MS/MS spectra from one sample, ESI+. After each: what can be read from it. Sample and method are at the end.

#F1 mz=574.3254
81.0705 -> 10 = C6H9+
83.0862 -> 8 = C6H11+
85.1018 -> 8 = C6H13+
95.0861 -> 18 = C7H11+
97.1016 -> 6 = C7H13+
104.1076 -> 3
109.1016 -> 12 = C8H13+
123.1172 -> 6 = C9H15+
137.1328 -> 3
184.0733 -> 4
239.2369 -> 19 = C16H31O+
257.2482 -> 5 = C16H33O2+
313.2736 -> 100 = C19H37O3+
331.2843 -> 9 = C19H39O4+
ID: A weak lead: SQMG 16:0, C25H48O11S, [M+NH4]+. Retention 10.6 min.

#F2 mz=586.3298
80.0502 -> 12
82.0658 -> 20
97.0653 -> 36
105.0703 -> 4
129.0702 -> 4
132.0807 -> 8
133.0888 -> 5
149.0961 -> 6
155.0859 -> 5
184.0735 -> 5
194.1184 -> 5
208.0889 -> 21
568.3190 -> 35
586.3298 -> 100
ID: Candidate ion formulas, none certain: C33H49NO6P+ (90% of fragment height). Under C33H49NO6P+: main product ions: 568.3190 C33H47NO5P+, 194.1184 C11H16NO2+, 184.0735 C5H15NO4P+, 155.0859 C12H11+, 149.0961 C10H13O+, 132.0807 C9H10N+, 129.0702 C10H9+, 105.0703 C8H9+, 97.0653 C6H9O+, 82.0658 C5H8N+, 80.0502 C5H6N+. Retention 10.6 min.

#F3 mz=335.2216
93.0703 -> 10 = C7H9+
97.0652 -> 7 = C6H9O+
107.0858 -> 13 = C8H11+
135.1169 -> 28 = C10H15+
137.0961 -> 6 = C9H13O+
149.0961 -> 17 = C10H13O+
153.1273 -> 11 = C10H17O+
163.0753 -> 88 = C10H11O2+
175.1117 -> 21 = C12H15O+
217.1433 -> 16 = C11H21O4+
261.1848 -> 71 = C17H25O2+ loss of C3H6O2
289.2161 -> 14 = C19H29O2+ loss of CH2O2
317.2109 -> 100
335.2221 -> 8 = C20H31O4+ precursor
ID: Likely formula C20H30O4 ([M+H]+, ion C20H31O4+). Retention 10.6 min.

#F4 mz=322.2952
83.0861 -> 1
85.1018 -> 19 = C6H13+
89.0603 -> 100
97.1017 -> 2
99.1173 -> 1
107.0707 -> 6 = C4H11O3+
133.0860 -> 25
151.0965 -> 70 = C6H15O4+
243.2321 -> 1
305.2686 -> 13 = C17H37O4+ loss of NH3
ID: Tentatively 2-[2-(2-undecoxyethoxy)ethoxy]ethanol, CCCCCCCCCCCOCCOCCOCCO or a related isomer (C17H36O4, [M+NH4]+). Retention 10.6 min.
Candidates for C17H36O4 [M+NH4]+, with the chance of each: 69% 2-[2-(2-undecoxyethoxy)ethoxy]ethanol, CCCCCCCCCCCOCCOCCOCCO; 7% 2-[2-[2-(9-methyldecoxy)ethoxy]ethoxy]ethanol, CC(C)CCCCCCCCOCCOCCOCCO; 24% not listed

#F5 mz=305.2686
83.0861 -> 2
85.1017 -> 20 = C6H13+
89.0602 -> 100
91.0547 -> 1
97.1017 -> 2
107.0706 -> 5 = C4H11O3+
119.0856 -> 1
133.0860 -> 19
151.0965 -> 30 = C6H15O4+
273.1848 -> 1
ID: [M+H]+ of C17H36O4; probably 2-[2-(2-undecoxyethoxy)ethoxy]ethanol, CCCCCCCCCCCOCCOCCOCCO or a near isomer. Retention 10.6 min.
Candidates for C17H36O4 [M+H]+, with the chance of each: 71% 2-[2-(2-undecoxyethoxy)ethoxy]ethanol, CCCCCCCCCCCOCCOCCOCCO; 3% 2-[2-[2-(8-methyldecoxy)ethoxy]ethoxy]ethanol, CCC(C)CCCCCCCOCCOCCOCCO; 26% not listed

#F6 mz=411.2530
85.1017 -> 14 = C6H13+
89.0603 -> 100
90.0636 -> 23
105.0703 -> 14 = C8H9+
121.1014 -> 14 = C9H13+
133.0862 -> 52
133.1011 -> 14
134.0895 -> 20
145.1018 -> 13
173.1327 -> 23 = C13H17+
239.1488 -> 25
240.1523 -> 20 = C17H20O+•
394.3245 -> 28
411.2538 -> 15 = C26H35O4+ precursor
ID: Composition C26H35O4+; not identified further. This scan alone may not settle the call. Retention 10.6 min.

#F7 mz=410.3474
81.0704 -> 6 = C6H9+
83.0859 -> 5 = C6H11+
85.1017 -> 18 = C6H13+
89.0602 -> 100
95.0862 -> 5 = C7H11+
97.1015 -> 7 = C7H13+
109.1018 -> 5 = C8H13+
121.1013 -> 7 = C9H13+
133.0860 -> 63
151.0969 -> 5 = C6H15O4+
177.1122 -> 10
239.1487 -> 40 = C10H23O6+
312.2625 -> 10
393.3209 -> 26 = C21H45O6+ loss of NH3
ID: Tentatively 2-[2-[2-[2-(2-undecoxyethoxy)ethoxy]ethoxy]ethoxy]ethanol, CCCCCCCCCCCOCCOCCOCCOCCOCCO or a related isomer (C21H44O6, [M+NH4]+). Retention 10.7 min.
Candidates for C21H44O6 [M+NH4]+, with the chance of each: 63% 2-[2-[2-[2-(2-undecoxyethoxy)ethoxy]ethoxy]ethoxy]ethanol, CCCCCCCCCCCOCCOCCOCCOCCOCCO; 5% CC(C)CCCCCCCCOCCOCCOCCOCCOCCO; 32% not listed

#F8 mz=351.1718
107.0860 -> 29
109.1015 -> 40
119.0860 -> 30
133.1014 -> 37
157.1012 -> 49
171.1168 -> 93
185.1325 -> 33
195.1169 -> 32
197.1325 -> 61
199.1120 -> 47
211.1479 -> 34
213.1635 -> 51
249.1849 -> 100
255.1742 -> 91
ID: Small ions: 171.1168 C13H15+, 157.1012 C12H13+, 119.0860 C9H11+, 109.1015 C8H13+, 107.0860 C8H11+. Retention 10.7 min.

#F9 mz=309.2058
81.0705 -> 16 = C6H9+
95.0860 -> 11 = C7H11+
111.0446 -> 14 = C6H7O2+
137.0598 -> 100 = C8H9O2+
147.1168 -> 10 = C11H15+
161.0965 -> 10 = C11H13O+
175.0755 -> 22
203.1795 -> 11 = C15H23+
231.1744 -> 15 = C16H23O+ loss of C2H6O3
235.1117 -> 47
249.1853 -> 14 = C16H25O2+ loss of C2H4O2
253.1223 -> 37
277.1802 -> 59 = C17H25O3+ loss of CH4O
295.1905 -> 31 = C17H27O4+ loss of CH2
ID: Likely formula C18H28O4 ([M+H]+, ion C18H29O4+). Retention 10.7 min.

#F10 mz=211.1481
81.0703 -> 13 = C6H9+
95.0858 -> 14 = C7H11+
105.0703 -> 9 = C8H9+
119.0857 -> 13 = C9H11+ loss of C7H8
123.0806 -> 9
129.0911 -> 12
137.1324 -> 14
161.1325 -> 27 = C12H17+ loss of C4H2
169.1011 -> 13 = C13H13+ loss of C3H6
179.1432 -> 30
181.1014 -> 9 = C14H13+ loss of C2H6
183.1171 -> 8 = C14H15+ loss of C2H4
196.1247 -> 49 = C15H16+•
211.1486 -> 100 = C16H19+ precursor
ID: Tentative composition C16H19+. Retention 10.7 min.

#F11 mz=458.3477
85.1018 -> 18 = C6H13+
89.0603 -> 84
93.0705 -> 18 = C7H9+
121.0651 -> 100 = C8H9O+
133.0861 -> 73
135.0803 -> 10 = C9H11O+
147.0802 -> 11 = C10H11O+
149.0966 -> 14 = C10H13O+
165.0910 -> 56 = C10H13O2+
209.1171 -> 24 = C12H17O3+
247.2050 -> 10
291.2320 -> 18
315.1802 -> 89 = C16H27O6+
441.3213 -> 23 = C25H45O6+ loss of NH3
ID: Tentatively CCCCCCCCCc1ccc(OCCOCCOCCOCCOCCO)cc1 or a related isomer (C25H44O6, [M+NH4]+). Likely class: Benzene and substituted derivatives. Retention 10.7 min.
Candidates for C25H44O6 [M+NH4]+, with the chance of each: 28% CCCCCCC(C)(C)c1ccc(OCCOCCOCCOCCOCCO)cc1; 14% CCCCCCCCCc1ccc(OCCOCCOCCOCCOCCO)cc1; 58% not listed

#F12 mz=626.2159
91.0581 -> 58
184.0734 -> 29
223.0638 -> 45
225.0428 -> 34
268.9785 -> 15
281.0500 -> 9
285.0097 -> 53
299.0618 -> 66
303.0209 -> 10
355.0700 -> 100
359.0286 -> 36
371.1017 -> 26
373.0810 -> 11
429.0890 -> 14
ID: Reads as siloxane background ion. Retention 10.7 min.

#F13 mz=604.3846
79.0548 -> 1
87.0447 -> 35 = C4H7O2+
93.0703 -> 2
95.0860 -> 1
121.0651 -> 16 = C8H9O+
133.1012 -> 2
147.0806 -> 1
161.0959 -> 2
163.0754 -> 11 = C10H11O2+
177.1274 -> 100 = C12H17O+ (*Cc1cc(C)c(O)c(C(C)(C)C)c1)
207.1017 -> 53 = C12H15O3+
219.1377 -> 8 = C14H19O2+ (*C(=O)CCc1cc(C)c(O)c(C(C)(C)C)c1)
263.1642 -> 60 = C16H23O3+ (*CCOC(=O)CCc1cc(C)c(O)c(C(C)(C)C)c1)
475.2303 -> 2
ID: Likely Cc1cc(CCC(=O)OCCOCCOCCOC(=O)CCc2cc(C)c(O)c(C(C)(C)C)c2)cc(C(C)(C)C)c1O (C34H50O8, [M+NH4]+). Likely class: Benzene and substituted derivatives. Retention 10.7 min.
Candidates for C34H50O8 [M+NH4]+, with the chance of each: 84% Cc1cc(CCC(=O)OCCOCCOCCOC(=O)CCc2cc(C)c(O)c(C(C)(C)C)c2)cc(C(C)(C)C)c1O; 16% not listed

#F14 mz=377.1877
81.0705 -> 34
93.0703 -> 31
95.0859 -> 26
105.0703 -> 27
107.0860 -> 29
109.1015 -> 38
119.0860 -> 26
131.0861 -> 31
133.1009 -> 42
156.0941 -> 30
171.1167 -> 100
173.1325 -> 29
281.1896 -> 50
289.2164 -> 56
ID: Small ions: 173.1325 C13H17+, 171.1167 C13H15+, 131.0861 C10H11+, 119.0860 C9H11+, 109.1015 C8H13+, 107.0860 C8H11+, 105.0703 C8H9+, 95.0859 C7H11+, 93.0703 C7H9+, 81.0705 C6H9+. Retention 10.8 min.

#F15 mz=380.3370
85.1017 -> 3
89.0603 -> 75
95.0859 -> 2
107.0707 -> 7 = C4H11O3+
119.0859 -> 2
133.0861 -> 45
133.1009 -> 7
137.0959 -> 2
151.0967 -> 9 = C6H15O4+
177.1124 -> 8
195.1228 -> 100 = C8H19O5+
261.1850 -> 2
331.2261 -> 2
363.3113 -> 2
ID: Tentatively 3,6,9,12-Tetraoxatetracosan-1-ol, CCCCCCCCCCCCOCCOCCOCCOCCO or a related isomer (C20H42O5, [M+NH4]+). Likely class: Organooxygen compounds. Retention 10.8 min.
Candidates for C20H42O5 [M+NH4]+, with the chance of each: 68% 3,6,9,12-Tetraoxatetracosan-1-ol, CCCCCCCCCCCCOCCOCCOCCOCCO; 9% 2-[2-[2-(2-dodecan-2-yloxyethoxy)ethoxy]ethoxy]ethanol, CCCCCCCCCCC(C)OCCOCCOCCOCCO; 6% 2-[2-[2-(2-dodecan-3-yloxyethoxy)ethoxy]ethoxy]ethanol, CCCCCCCCCC(CC)OCCOCCOCCOCCO; 17% not listed

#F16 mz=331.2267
79.0550 -> 28 = C6H7+
81.0705 -> 47 = C6H9+
91.0548 -> 38 = C7H7+
93.0704 -> 33 = C7H9+
95.0861 -> 37 = C7H11+
97.0653 -> 31 = C6H9O+
101.0601 -> 31 = C5H9O2+
105.0704 -> 37 = C8H9+
107.0496 -> 33 = C7H7O+
131.0857 -> 47 = C10H11+
145.1013 -> 32
149.0962 -> 45 = C10H13O+
271.2057 -> 76 = C19H27O+ loss of C2H4O2
331.2286 -> 100 = C21H31O3+ precursor
ID: A weak lead: FA 20:6;O methyl ester, C21H30O3, [M+H]+. Retention 10.8 min.

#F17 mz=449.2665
81.0705 -> 23 = C6H9+
83.0862 -> 13 = C6H11+
93.0704 -> 16 = C7H9+
95.0861 -> 28 = C7H11+
98.9846 -> 48 = C2H4KO2+
109.1015 -> 20 = C8H13+
121.1015 -> 12 = C9H13+
133.1015 -> 13
137.0000 -> 72 = C5H6KO2+
145.1015 -> 13
155.0105 -> 100 = C5H8KO3+
193.0266 -> 13 = C8H10KO3+
313.2735 -> 61
449.2685 -> 69 = C24H42KO5+ precursor
ID: Tentative composition C24H42KO5+. This ion alone may not settle the call. Retention 10.8 min.

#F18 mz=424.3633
85.1018 -> 17 = C6H13+
89.0603 -> 100
95.0861 -> 6 = C7H11+
107.0710 -> 4
109.1016 -> 6 = C8H13+
111.1175 -> 5 = C8H15+
119.0857 -> 6 = C9H11+
133.0861 -> 60
143.1067 -> 6 = C8H15O2+
177.1127 -> 9
195.1222 -> 5
239.1488 -> 29 = C10H23O6+
257.2469 -> 4
407.3369 -> 28 = C22H47O6+ loss of NH3
ID: [M+NH4]+ of C22H46O6; probably Laureth-5, CCCCCCCCCCCCOCCOCCOCCOCCOCCO or a near isomer. Likely class: Organooxygen compounds. Retention 10.9 min.
Candidates for C22H46O6 [M+NH4]+, with the chance of each: 80% Laureth-5, CCCCCCCCCCCCOCCOCCOCCOCCOCCO; 20% not listed

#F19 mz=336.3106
83.0862 -> 1
85.1018 -> 16 = C6H13+
89.0603 -> 100
97.1017 -> 2
99.1171 -> 1
107.0707 -> 6 = C4H11O3+
111.1172 -> 1
133.0860 -> 30
151.0966 -> 72 = C6H15O4+
257.2472 -> 2
319.2842 -> 22 = C18H39O4+ loss of NH3
ID: [M+NH4]+ of C18H38O4; probably Triethylene Glycol Monododecyl Ether, CCCCCCCCCCCCOCCOCCOCCO or a near isomer. Likely class: Organooxygen compounds. Retention 10.9 min.
Candidates for C18H38O4 [M+NH4]+, with the chance of each: 72% Triethylene Glycol Monododecyl Ether, CCCCCCCCCCCCOCCOCCOCCO; 6% 2-[2-[2-(10-methylundecoxy)ethoxy]ethoxy]ethanol, CC(C)CCCCCCCCCOCCOCCOCCO; 5% 2-[2-[2-(3-methylundecoxy)ethoxy]ethoxy]ethanol, CCCCCCCCC(C)CCOCCOCCOCCO; 4% 2-[2-[2-(9-methylundecoxy)ethoxy]ethoxy]ethanol, CCC(C)CCCCCCCCOCCOCCOCCO; 3% 2-[2-[2-(5-methylundecoxy)ethoxy]ethoxy]ethanol, CCCCCCC(C)CCCCOCCOCCOCCO; 10% not listed

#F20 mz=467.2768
81.0705 -> 9 = C6H9+
83.0862 -> 8 = C6H11+
85.1018 -> 9 = C6H13+
95.0860 -> 17 = C7H11+
97.1016 -> 4 = C7H13+
98.9846 -> 17 = H4O4P+
109.1015 -> 9 = C8H13+
123.1172 -> 4 = C9H15+
137.0000 -> 5 = C3H6O4P+
137.1328 -> 2
155.0105 -> 49 = C3H8O5P+
239.2376 -> 4
313.2737 -> 100 = C19H37O3+
449.2659 -> 12
ID: Tentative composition C22H44O8P+. Retention 10.9 min.

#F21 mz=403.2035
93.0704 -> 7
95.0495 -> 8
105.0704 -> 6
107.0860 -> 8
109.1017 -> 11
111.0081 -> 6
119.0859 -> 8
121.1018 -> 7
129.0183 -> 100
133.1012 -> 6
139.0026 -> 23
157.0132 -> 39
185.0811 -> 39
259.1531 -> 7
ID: Small ions: 129.0183 C5H5O4+, 121.1018 C9H13+, 119.0859 C9H11+, 111.0081 C5H3O3+, 109.1017 C8H13+, 107.0860 C8H11+, 105.0704 C8H9+, 95.0495 C6H7O+, 93.0704 C7H9+. Retention 11.0 min.

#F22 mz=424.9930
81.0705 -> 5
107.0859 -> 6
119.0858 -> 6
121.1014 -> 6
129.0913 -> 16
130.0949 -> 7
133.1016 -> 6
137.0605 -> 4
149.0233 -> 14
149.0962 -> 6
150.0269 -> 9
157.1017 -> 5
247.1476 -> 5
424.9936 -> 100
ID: Small ions: 157.1017 C12H13+, 149.0962 C10H13O+, 149.0233 C8H5O3+, 137.0605 C8H9O2+, 129.0913 C7H13O2+, 121.1014 C9H13+, 119.0858 C9H11+, 107.0859 C8H11+, 81.0705 C6H9+. Possible markers: 149.0233 (phthalate). Retention 11.0 min.

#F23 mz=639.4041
105.0703 -> 6 = C8H9+
119.0859 -> 6 = C9H11+
121.1014 -> 15 = C9H13+
149.0962 -> 100 = C10H13O+
185.0963 -> 7 = C13H13O+
203.1432 -> 8 = C14H19O+
215.1431 -> 36 = C15H19O+
221.1532 -> 11 = C14H21O2+
223.1117 -> 16 = C16H15O+
255.1744 -> 6 = C18H23O+
281.1898 -> 11
345.2213 -> 7 = C25H29O+
547.3427 -> 7 = C35H47O5+ loss of C7H8
639.4063 -> 14 = C42H55O5+ precursor
ID: Tentative composition C42H55O5+. Retention 11.0 min.

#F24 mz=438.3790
85.1017 -> 4
87.0445 -> 2
89.0603 -> 100
107.0707 -> 3
133.0861 -> 73
151.0966 -> 6 = C6H15O4+
177.1121 -> 10
195.1231 -> 5 = C8H19O5+
221.1375 -> 1
239.1489 -> 76 = C10H23O6+
421.3518 -> 4
ID: Likely formula C23H48O6 ([M+NH4]+, ion C23H52NO6+). Likely class: Organooxygen compounds. Retention 11.0 min.
Candidates for C23H48O6 [M+NH4]+, with the chance of each: 20% 2-[2-[2-[2-(2-tridecoxyethoxy)ethoxy]ethoxy]ethoxy]ethanol, CCCCCCCCCCCCCOCCOCCOCCOCCOCCO; 11% CCCCCCCCCCCC(C)OCCOCCOCCOCCOCCO (in silico); 69% not listed

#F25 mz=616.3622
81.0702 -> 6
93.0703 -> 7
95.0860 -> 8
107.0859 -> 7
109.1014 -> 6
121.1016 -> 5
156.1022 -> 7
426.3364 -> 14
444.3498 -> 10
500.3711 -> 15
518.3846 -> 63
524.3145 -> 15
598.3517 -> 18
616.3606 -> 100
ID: Small ions: 156.1022 C8H14NO2+, 121.1016 C9H13+, 109.1014 C8H13+, 107.0859 C8H11+, 95.0860 C7H11+, 93.0703 C7H9+, 81.0702 C6H9+. Candidate ion formulas, none certain: C31H55NO9P+ (97% of fragment height). Retention 11.1 min.

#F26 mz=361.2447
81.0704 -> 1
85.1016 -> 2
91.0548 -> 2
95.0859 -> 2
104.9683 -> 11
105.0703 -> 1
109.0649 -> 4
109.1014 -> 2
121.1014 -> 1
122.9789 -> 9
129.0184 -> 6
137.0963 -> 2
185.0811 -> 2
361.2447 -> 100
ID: Small ions: 137.0963 C9H13O+, 129.0184 C5H5O4+, 121.1014 C9H13+, 109.1014 C8H13+, 109.0649 C7H9O+, 105.0703 C8H9+, 95.0859 C7H11+, 91.0548 C7H7+, 85.1016 C6H13+, 81.0704 C6H9+. Possible markers: 91.0548 (benzyl or tropylium). Retention 11.1 min.

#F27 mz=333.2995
81.0705 -> 1
83.0861 -> 2
85.1018 -> 17 = C6H13+
89.0603 -> 100
91.0548 -> 1
97.1016 -> 2
99.0447 -> 2
107.0707 -> 5 = C4H11O3+
117.0700 -> 1
131.0859 -> 1
133.0860 -> 20
145.1014 -> 1
151.0966 -> 32 = C6H15O4+
159.1168 -> 1
ID: Tentatively 2-[2-(2-tridecoxyethoxy)ethoxy]ethanol, CCCCCCCCCCCCCOCCOCCOCCO or a related isomer (C19H40O4, [M+H]+). Likely class: Organooxygen compounds. Retention 11.1 min.
Candidates for C19H40O4 [M+H]+, with the chance of each: 53% 2-[2-(2-tridecoxyethoxy)ethoxy]ethanol, CCCCCCCCCCCCCOCCOCCOCCO; 4% 2-[2-[2-(11-methyldodecoxy)ethoxy]ethoxy]ethanol, CC(C)CCCCCCCCCCOCCOCCOCCO; 43% not listed

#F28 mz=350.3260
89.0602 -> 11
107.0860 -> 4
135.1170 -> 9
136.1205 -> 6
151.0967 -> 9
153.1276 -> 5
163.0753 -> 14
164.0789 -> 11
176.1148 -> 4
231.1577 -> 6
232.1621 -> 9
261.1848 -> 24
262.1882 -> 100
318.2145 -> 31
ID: Likely formula C19H40O4 ([M+NH4]+, ion C19H44NO4+). Much of the strong signal is not assigned to this ion. Retention 11.1 min.

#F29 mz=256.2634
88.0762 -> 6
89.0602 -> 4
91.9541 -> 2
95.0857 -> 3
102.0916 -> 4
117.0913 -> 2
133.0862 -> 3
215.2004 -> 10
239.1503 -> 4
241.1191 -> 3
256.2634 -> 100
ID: Tentative composition C16H34NO+. Retention 11.2 min.

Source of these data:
Source given for the study: environmental samples
Mass spectrometer: Q Exactive
Preparation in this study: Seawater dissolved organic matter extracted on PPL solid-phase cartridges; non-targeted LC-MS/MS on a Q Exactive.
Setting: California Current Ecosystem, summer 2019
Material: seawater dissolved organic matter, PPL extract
Extract: PPL solid-phase extraction
Data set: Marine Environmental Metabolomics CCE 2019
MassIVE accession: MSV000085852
